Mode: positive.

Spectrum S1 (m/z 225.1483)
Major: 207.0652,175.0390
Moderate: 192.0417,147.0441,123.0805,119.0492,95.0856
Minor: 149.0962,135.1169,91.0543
Composition C13H21O3+; not identified further. This scan alone may not settle the call. Much of the strong signal is not assigned to this ion. Eluted at 4.2 min.

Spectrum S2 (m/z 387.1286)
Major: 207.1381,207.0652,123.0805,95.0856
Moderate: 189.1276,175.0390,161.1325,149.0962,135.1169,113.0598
Tentatively Sinapoylhexoside, COc1cc(C=CC(=O)OC2OC(CO)C(O)C(O)C2O)cc(OC)c1O or a related isomer (C17H22O10, [M+H]+). Confidence 0.57. Eluted at 4.2 min.
Fragment ions: 207.1381 = C13H19O2+ (loss of C4H4O8); 207.0652 = C11H11O4+ (loss of C6H12O6); 189.1276 = C13H17O+ (loss of C4H6O9); 175.0390 = C10H7O3+; 161.1325 = C12H17+; 149.0962 = C10H13O+; 135.1169 = C10H15+; 123.0805 = C8H11O+; 113.0598 = C6H9O2+; 95.0856 = C7H11+

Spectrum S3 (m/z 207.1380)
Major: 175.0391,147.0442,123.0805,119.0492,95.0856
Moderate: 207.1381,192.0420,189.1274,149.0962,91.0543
Composition C13H19O2+; not identified further. Eluted at 4.2 min.

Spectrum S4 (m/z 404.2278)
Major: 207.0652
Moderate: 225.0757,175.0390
C19H34NO8+; most likely C19H30O8 as [M+NH4]+. No structure assigned. This scan alone may not settle the call. Confidence 0.87. Eluted at 4.2 min.
Fragment ions: 207.0652 = C11H11O4+ (loss of C8H23NO4); 175.0390 = C10H7O3+

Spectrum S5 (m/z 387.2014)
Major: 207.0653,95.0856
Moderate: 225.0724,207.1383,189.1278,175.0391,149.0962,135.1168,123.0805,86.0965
Neutral losses: C6H12O6 to 207.1383. Fragments with one fitting formula: 149.0962 C10H13O+, 135.1168 C10H15+, 123.0805 C8H11O+, 95.0856 C7H11+, 86.0965 C5H12N+. Eluted at 4.2 min.

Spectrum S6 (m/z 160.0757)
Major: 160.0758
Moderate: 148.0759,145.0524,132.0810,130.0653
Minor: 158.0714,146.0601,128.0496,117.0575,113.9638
Composition C10H10NO+; not identified further. This scan alone may not settle the call. Confidence 0.98. Eluted at 4.3 min.
Fragment ions: 146.0601 = C9H8NO+ (loss of CH2); 145.0524 = C9H7NO+•; 132.0810 = C9H10N+ (loss of CO); 130.0653 = C9H8N+ (loss of CH2O); 128.0496 = C9H6N+ (loss of CH4O); 117.0575 = C8H7N+•

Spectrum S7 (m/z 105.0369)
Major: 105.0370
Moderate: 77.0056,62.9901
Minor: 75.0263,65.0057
C4H9OS+; most likely C4H8OS as [M+H]+. No structure assigned. Confidence 0.89. Eluted at 4.4 min.
Fragment ions: 105.0370 = precursor; 77.0056 = C2H5OS+ (loss of C2H4); 75.0263 = C3H7S+ (loss of CH2O); 65.0057 = CH5OS+ (loss of C3H4); 62.9901 = CH3OS+ (loss of C3H6)
Possible structures for C4H8OS [M+H]+ (probability): tetrahydrothiophene 1-oxide, O=S1CCCC1 (0.38); something else (0.62)

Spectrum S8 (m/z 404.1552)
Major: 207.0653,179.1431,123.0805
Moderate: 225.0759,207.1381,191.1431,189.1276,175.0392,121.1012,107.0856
[M+NH4]+ of C17H22O10; probably Sinapoylhexoside, COc1cc(C=CC(=O)OC2OC(CO)C(O)C(O)C2O)cc(OC)c1O or a near isomer. Likely class: Cinnamic acids and derivatives. Confidence 0.77. Eluted at 4.5 min.
Fragment ions: 225.0759 = C11H13O5+ (loss of C6H13NO5); 207.1381 = C13H19O2+ (loss of C4H7NO8); 207.0653 = C11H11O4+ (loss of C6H15NO6); 191.1431 = C13H19O+; 189.1276 = C13H17O+; 179.1431 = C12H19O+; 175.0392 = C10H7O3+; 123.0805 = C8H11O+; 121.1012 = C9H13+; 107.0856 = C8H11+
Possible structures for C17H22O10 [M+NH4]+ (probability): Sinapoylhexoside, COc1cc(C=CC(=O)OC2OC(CO)C(O)C(O)C2O)cc(OC)c1O (0.12); COc1cc(C=CC(=O)OC2C(O)C(O)OC(CO)C2O)cc(OC)c1O (0.06); COc1cc(C=CC(=O)OCC2OC(O)C(O)C(O)C2O)cc(OC)c1O (0.04); COc1cc(C=CC(=O)OC2C(CO)OC(O)C(O)C2O)cc(OC)c1O (0.04); Sinapic acid O-glucoside, COc1cc(C=CC(=O)O)cc(OC)c1OC1OC(CO)C(O)C(O)C1O (0.04); something else (0.70)

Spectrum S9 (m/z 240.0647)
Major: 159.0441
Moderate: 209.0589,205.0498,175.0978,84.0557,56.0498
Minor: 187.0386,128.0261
[M+H]+ of C9H10ClN5O; best candidate, uncertain: Imidacloprid-nitrosoimine, O=NNC1=NCCN1Cc1ccc(Cl)nc1. Likely class: Pyridines and derivatives. Confidence 0.64. Eluted at 4.5 min.
Fragment ions: 175.0978 = C9H11N4+ (loss of ClNO); 159.0441 = C5H8ClN4+ (loss of C4H3NO); 84.0557 = C3H6N3+ (loss of C6H5ClN2O); 56.0498 = C3H6N+ (loss of C6H5ClN4O)
Possible structures for C9H10ClN5O [M+H]+ (probability): Imidacloprid-nitrosoimine, O=NNC1=NCCN1Cc1ccc(Cl)nc1 (0.64); something else (0.36)

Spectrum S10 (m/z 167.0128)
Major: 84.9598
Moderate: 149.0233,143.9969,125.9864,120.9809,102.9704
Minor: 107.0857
Reads as inorganic or metal-containing ion. Confidence 0.80. Eluted at 4.5 min.

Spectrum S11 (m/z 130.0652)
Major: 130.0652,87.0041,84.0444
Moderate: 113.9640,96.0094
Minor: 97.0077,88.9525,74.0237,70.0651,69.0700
Composition C9H8N+; not identified further. Possibly formed in the source. Eluted at 4.6 min.

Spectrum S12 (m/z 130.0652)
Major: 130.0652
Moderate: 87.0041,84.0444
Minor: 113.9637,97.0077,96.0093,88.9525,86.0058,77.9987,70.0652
Composition C9H8N+; not identified further. Possibly formed in the source. Eluted at 4.6 min.

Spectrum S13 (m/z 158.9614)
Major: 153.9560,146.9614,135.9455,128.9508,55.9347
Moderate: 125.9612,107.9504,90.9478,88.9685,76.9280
Reads as inorganic or metal-containing ion. Confidence 0.80. Eluted at 4.6 min.

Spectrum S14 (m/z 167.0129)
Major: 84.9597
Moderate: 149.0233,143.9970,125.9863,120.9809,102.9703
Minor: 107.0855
Reads as inorganic or metal-containing ion. Confidence 0.80. Eluted at 4.6 min.

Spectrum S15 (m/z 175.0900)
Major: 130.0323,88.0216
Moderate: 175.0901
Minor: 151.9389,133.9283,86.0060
[M+H]+ of C7H14N2OS; best candidate, uncertain: N,N-dimethylmorpholine-4-carbothioamide, CN(C)C(=S)N1CCOCC1. Confidence 0.59. Eluted at 4.7 min.
Fragment ions: 175.0901 = precursor; 130.0323 = C5H8NOS+ (loss of C2H7N); 88.0216 = C3H6NS+ (loss of C4H9NO)
Possible structures for C7H14N2OS [M+H]+ (probability): N,N-dimethylmorpholine-4-carbothioamide, CN(C)C(=S)N1CCOCC1 (0.59); something else (0.41)

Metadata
Organism or sample type: Arabidopsis thaliana
Acquired on: Q Exactive
Genotype: tt4-2 mutant
Dataset: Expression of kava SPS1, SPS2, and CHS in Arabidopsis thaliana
